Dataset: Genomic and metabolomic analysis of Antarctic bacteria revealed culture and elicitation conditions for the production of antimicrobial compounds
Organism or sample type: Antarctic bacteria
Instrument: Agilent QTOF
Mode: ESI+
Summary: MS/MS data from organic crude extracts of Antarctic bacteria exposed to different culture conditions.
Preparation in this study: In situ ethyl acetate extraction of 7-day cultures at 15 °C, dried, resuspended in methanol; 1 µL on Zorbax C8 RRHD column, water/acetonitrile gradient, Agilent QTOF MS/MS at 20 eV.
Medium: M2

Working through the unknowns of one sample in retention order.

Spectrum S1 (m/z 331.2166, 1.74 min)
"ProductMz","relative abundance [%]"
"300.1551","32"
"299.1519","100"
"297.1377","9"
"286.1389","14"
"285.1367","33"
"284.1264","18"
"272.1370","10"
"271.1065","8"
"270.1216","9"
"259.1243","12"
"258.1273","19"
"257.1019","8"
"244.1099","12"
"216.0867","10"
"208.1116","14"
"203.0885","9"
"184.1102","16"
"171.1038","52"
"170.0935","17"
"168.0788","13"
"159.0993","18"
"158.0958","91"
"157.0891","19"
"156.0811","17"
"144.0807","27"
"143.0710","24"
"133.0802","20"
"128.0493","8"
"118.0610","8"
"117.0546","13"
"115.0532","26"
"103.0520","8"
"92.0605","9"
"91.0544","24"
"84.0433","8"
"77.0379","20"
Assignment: Best ion formula, uncertain: C23H27N2+. Estimated probability 0.88.
Annotated peaks: 77.0379 C6H5+; 91.0544 C7H7+; 115.0532 C9H7+; 128.0493 C9H6N+; 144.0807 C10H10N+; 156.0811 C11H10N+; 158.0958 C11H12N+; 168.0788 C12H10N+; 184.1102 C13H14N+; 208.1116 C15H14N+; 244.1099 C18H14N+ (C5H13N lost); 258.1273 C19H16N+ (C4H11N lost); 259.1243 C18H15N2+ (C5H12 lost)

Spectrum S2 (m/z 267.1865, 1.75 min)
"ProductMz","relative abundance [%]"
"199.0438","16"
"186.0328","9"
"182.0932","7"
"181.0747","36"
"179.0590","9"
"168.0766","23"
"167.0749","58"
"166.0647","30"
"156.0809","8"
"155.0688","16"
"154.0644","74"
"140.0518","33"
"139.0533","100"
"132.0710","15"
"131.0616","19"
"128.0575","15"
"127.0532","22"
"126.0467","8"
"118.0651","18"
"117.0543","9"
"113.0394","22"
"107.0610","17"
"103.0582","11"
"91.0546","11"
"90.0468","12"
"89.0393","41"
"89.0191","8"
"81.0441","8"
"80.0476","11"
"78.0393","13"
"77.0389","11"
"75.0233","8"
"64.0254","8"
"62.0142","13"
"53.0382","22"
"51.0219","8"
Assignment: Probably not a sample metabolite as such: calcium adduct ion, CaC14H29NO+. Estimated probability 0.55.

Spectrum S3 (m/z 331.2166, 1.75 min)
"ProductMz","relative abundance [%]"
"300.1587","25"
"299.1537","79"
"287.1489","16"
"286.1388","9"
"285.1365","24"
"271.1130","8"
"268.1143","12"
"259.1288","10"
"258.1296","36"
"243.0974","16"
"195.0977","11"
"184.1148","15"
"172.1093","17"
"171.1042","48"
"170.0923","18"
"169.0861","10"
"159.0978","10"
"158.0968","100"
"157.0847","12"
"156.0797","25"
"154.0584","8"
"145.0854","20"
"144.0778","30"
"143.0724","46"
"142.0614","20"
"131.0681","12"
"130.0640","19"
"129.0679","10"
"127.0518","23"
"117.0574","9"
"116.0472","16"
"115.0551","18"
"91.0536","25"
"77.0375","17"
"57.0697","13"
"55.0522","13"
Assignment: Tentatively CN1C(=CC2=[N+](C)c3ccccc3C2(C)C)C(C)(C)c2ccccc21 (C23H27N2, [M]+). Some main peaks are unassigned, so the spectrum may be mixed.

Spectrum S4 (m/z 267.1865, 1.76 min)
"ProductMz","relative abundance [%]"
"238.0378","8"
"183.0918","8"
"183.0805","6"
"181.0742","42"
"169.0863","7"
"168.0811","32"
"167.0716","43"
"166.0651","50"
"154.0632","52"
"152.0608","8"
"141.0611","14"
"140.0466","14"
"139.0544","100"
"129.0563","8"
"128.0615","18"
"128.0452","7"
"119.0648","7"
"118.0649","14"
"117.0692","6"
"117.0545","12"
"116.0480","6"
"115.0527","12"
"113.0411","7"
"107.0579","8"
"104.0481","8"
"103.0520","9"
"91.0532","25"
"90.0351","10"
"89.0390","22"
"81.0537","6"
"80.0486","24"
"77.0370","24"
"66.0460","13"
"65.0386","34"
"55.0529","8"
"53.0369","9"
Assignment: Composition C18H23N2+; not identified further. A better scan would help confirm this. Estimated probability 0.96.
Annotated peaks: 53.0369 C4H5+; 55.0529 C4H7+; 65.0386 C5H5+; 77.0370 C6H5+; 80.0486 C5H6N+; 89.0390 C7H5+; 90.0351 C6H4N+; 91.0532 C7H7+; 104.0481 C7H6N+; 115.0527 C9H7+; 116.0480 C8H6N+; 117.0692 C9H9+; 118.0649 C8H8N+; 139.0544 C11H7+; 154.0632 C11H8N+; 166.0651 C12H8N+; 168.0811 C12H10N+ (C6H13N lost); 181.0742 C12H9N2+ (C6H14 lost); 183.0918 C12H11N2+ (C6H12 lost)

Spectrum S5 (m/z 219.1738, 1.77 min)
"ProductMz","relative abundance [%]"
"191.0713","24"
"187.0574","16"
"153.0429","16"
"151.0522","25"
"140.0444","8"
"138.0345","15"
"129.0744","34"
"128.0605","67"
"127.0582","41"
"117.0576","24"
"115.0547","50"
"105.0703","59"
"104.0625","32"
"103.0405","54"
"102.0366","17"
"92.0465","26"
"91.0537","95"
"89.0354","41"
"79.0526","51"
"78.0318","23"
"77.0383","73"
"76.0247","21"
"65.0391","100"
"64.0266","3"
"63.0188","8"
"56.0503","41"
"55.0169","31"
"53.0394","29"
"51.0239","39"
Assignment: Best ion formula, uncertain: C15H23O+. Estimated probability 0.88.
Annotated peaks: 51.0239 C4H3+; 53.0394 C4H5+; 55.0169 C3H3O+; 65.0391 C5H5+; 77.0383 C6H5+; 79.0526 C6H7+; 91.0537 C7H7+; 105.0703 C8H9+; 115.0547 C9H7+

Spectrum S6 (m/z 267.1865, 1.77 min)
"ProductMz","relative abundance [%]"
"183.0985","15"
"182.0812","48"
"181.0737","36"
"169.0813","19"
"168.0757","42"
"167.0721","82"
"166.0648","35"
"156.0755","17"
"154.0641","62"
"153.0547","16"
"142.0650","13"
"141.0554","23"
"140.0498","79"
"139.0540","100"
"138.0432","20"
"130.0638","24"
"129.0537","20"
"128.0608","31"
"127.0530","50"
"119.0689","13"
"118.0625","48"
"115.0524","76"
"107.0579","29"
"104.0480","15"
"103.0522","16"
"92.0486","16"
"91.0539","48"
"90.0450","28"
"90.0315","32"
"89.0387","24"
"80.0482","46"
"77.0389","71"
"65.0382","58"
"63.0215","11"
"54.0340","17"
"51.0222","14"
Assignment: Probably not a sample metabolite as such: calcium adduct ion, CaC14H29NO+. Estimated probability 0.55.

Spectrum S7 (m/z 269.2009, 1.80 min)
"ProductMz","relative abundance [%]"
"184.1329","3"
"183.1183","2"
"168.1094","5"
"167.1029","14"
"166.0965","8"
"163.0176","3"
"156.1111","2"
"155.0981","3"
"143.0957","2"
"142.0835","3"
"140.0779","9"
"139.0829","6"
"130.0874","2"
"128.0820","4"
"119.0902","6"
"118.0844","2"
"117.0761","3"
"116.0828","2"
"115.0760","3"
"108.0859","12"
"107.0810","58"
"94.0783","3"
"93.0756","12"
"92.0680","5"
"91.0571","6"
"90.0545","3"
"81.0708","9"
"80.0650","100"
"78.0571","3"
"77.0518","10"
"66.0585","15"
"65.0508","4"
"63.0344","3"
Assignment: Composition C18H25N2+; not identified further. A better scan would help confirm this. Some main peaks are unassigned, so the spectrum may be mixed.

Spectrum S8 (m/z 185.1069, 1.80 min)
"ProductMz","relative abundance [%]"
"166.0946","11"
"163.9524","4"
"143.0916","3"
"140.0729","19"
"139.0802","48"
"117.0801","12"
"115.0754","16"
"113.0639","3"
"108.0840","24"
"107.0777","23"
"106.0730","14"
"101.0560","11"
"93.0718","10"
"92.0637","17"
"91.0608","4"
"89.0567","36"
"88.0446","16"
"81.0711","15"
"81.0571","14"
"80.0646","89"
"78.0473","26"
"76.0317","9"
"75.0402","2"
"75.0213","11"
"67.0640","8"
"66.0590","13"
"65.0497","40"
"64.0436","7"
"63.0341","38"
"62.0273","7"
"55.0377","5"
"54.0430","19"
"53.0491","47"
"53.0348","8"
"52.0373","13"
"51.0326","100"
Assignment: Composition C12H13N2+; not identified further. A better scan would help confirm this. Some main peaks are unassigned, so the spectrum may be mixed.

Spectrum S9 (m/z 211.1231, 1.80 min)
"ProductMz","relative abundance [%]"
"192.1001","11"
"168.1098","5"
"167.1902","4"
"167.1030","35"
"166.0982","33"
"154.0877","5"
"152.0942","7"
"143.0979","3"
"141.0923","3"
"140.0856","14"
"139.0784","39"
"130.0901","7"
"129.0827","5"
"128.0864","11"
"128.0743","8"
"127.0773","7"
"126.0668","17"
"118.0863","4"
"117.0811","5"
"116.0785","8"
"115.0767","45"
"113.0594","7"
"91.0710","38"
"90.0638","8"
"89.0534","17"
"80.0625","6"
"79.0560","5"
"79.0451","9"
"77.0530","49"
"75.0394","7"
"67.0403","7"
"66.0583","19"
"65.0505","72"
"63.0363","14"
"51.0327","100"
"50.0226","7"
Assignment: Composition C14H15N2+; not identified further. A better scan would help confirm this. Some main peaks are unassigned, so the spectrum may be mixed.

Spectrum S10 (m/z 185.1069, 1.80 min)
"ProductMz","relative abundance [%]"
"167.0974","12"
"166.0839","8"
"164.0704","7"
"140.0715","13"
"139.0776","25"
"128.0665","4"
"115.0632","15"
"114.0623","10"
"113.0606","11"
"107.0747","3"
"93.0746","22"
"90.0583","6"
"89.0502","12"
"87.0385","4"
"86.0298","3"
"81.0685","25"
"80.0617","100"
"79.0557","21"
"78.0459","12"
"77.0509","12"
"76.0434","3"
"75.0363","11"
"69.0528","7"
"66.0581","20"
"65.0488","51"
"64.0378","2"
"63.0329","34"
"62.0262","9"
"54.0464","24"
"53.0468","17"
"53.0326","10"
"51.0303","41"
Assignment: Composition C12H13N2+; not identified further. A better scan would help confirm this. Some main peaks are unassigned, so the spectrum may be mixed.

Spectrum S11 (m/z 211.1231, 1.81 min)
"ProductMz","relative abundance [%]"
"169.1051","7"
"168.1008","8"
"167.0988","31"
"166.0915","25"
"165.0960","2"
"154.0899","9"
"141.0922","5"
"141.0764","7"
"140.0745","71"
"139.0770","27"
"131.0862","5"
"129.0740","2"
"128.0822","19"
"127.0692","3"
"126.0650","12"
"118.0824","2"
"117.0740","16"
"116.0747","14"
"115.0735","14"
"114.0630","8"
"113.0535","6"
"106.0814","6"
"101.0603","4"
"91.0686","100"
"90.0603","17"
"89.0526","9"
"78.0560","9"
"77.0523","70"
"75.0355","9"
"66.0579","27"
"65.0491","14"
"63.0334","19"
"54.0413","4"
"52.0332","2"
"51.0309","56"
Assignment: Composition C14H15N2+; not identified further. A better scan would help confirm this. Some main peaks are unassigned, so the spectrum may be mixed.

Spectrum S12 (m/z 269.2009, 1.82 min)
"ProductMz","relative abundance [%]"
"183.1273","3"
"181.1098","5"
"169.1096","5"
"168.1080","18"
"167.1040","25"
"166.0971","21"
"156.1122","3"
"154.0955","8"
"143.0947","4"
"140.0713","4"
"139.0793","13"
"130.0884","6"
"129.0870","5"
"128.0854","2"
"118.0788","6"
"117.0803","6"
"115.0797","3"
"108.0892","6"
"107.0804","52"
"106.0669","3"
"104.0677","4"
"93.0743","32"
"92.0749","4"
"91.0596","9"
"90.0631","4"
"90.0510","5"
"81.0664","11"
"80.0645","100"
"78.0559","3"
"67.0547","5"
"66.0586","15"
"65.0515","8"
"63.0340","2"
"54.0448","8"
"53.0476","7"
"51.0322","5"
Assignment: Composition C18H25N2+; not identified further. A better scan would help confirm this. Some main peaks are unassigned, so the spectrum may be mixed.

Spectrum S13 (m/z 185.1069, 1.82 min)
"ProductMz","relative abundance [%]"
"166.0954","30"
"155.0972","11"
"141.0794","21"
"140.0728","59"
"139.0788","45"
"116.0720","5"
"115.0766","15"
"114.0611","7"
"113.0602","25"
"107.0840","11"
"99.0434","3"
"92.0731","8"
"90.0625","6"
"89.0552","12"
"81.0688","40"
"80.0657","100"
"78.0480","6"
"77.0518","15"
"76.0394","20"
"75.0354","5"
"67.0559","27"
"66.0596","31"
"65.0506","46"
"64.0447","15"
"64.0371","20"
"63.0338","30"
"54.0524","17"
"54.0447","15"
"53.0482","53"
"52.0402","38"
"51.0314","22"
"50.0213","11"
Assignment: Composition C12H13N2+; not identified further. A better scan would help confirm this. Some main peaks are unassigned, so the spectrum may be mixed.

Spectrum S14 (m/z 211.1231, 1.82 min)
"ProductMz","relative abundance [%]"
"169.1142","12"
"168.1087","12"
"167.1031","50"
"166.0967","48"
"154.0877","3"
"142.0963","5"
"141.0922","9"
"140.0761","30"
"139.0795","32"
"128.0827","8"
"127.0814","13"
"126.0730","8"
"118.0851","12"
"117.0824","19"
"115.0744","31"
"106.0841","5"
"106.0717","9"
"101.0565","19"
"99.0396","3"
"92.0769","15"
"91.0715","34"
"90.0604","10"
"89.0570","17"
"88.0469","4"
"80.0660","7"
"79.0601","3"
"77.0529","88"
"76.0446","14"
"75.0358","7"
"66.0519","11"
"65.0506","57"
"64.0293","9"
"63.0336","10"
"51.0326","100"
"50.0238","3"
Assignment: Composition C14H15N2+; not identified further. A better scan would help confirm this. Some main peaks are unassigned, so the spectrum may be mixed.

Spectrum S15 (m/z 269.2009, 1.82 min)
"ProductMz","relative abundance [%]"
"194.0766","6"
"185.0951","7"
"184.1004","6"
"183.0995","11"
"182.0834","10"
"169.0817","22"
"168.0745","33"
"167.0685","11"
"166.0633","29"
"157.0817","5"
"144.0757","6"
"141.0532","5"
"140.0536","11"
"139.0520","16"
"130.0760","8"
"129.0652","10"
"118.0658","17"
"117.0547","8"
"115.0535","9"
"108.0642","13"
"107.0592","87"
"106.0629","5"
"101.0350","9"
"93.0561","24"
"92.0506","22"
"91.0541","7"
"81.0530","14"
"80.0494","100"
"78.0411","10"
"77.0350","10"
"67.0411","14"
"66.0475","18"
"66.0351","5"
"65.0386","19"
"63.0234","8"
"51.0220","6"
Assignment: Likely 6PPD, CC(C)CC(C)Nc1ccc(Nc2ccccc2)cc1 (C18H24N2, [M+H]+). Likely class: Organonitrogen compounds. Estimated probability 0.86.
Structure candidates for C18H24N2 [M+H]+, most likely first: 6PPD, CC(C)CC(C)Nc1ccc(Nc2ccccc2)cc1, p=0.86; 4-N-hexan-2-yl-1-N-phenylbenzene-1,4-diamine, CCCCC(C)Nc1ccc(Nc2ccccc2)cc1, p=0.04; something else, p=0.10
Annotated peaks: 51.0220 C4H3+; 63.0234 C5H3+; 65.0386 C5H5+; 66.0351 C4H4N+; 80.0494 C5H6N+; 91.0541 C7H7+; 92.0506 C6H6N+; 107.0592 C6H7N2+; 115.0535 C9H7+; 118.0658 C8H8N+
